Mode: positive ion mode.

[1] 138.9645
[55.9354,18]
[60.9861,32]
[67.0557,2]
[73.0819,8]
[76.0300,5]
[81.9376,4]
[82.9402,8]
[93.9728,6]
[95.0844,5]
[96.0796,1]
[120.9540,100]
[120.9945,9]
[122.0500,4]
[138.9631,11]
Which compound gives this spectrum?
Reads as inorganic or metal-containing ion.

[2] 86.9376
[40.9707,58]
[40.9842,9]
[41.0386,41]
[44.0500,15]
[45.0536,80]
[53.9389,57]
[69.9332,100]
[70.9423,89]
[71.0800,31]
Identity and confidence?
Formula: undetermined. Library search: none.

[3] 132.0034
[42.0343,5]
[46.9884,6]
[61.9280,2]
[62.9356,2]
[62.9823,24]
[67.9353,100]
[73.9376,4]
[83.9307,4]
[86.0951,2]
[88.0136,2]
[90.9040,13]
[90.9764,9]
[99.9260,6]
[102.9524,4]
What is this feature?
Reads as inorganic or metal-containing ion.

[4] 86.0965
[41.0394,100] [C3H5+ (loss of C2H7N)]
[42.0341,57] [C2H4N+ (loss of C3H8)]
[43.0422,23]
[43.0553,72] [C3H7+ (loss of C2H5N)]
[44.0152,24]
[44.0493,30] [C2H6N+ (loss of C3H6)]
[45.0335,12]
[56.9384,58]
[56.9636,22]
[57.9415,16]
[58.0653,45] [C3H8N+ (loss of C2H4)]
[68.9495,24]
[69.0339,18]
[86.0970,18] [C5H12N+ precursor]
Annotation?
Ion formula probably C5H12N+.

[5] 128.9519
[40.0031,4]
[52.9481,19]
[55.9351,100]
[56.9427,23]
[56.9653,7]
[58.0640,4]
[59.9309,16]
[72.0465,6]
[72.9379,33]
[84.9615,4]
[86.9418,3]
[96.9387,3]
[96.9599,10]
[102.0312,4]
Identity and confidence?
Reads as inorganic or metal-containing ion.

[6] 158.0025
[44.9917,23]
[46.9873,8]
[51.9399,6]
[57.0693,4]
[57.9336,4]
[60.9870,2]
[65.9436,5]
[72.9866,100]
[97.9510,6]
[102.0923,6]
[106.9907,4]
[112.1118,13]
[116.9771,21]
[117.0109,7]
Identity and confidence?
Reads as inorganic or metal-containing ion.

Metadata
Sample origin: Homo sapiens
Instrument: 6545 Q-TOF LC/MS
Study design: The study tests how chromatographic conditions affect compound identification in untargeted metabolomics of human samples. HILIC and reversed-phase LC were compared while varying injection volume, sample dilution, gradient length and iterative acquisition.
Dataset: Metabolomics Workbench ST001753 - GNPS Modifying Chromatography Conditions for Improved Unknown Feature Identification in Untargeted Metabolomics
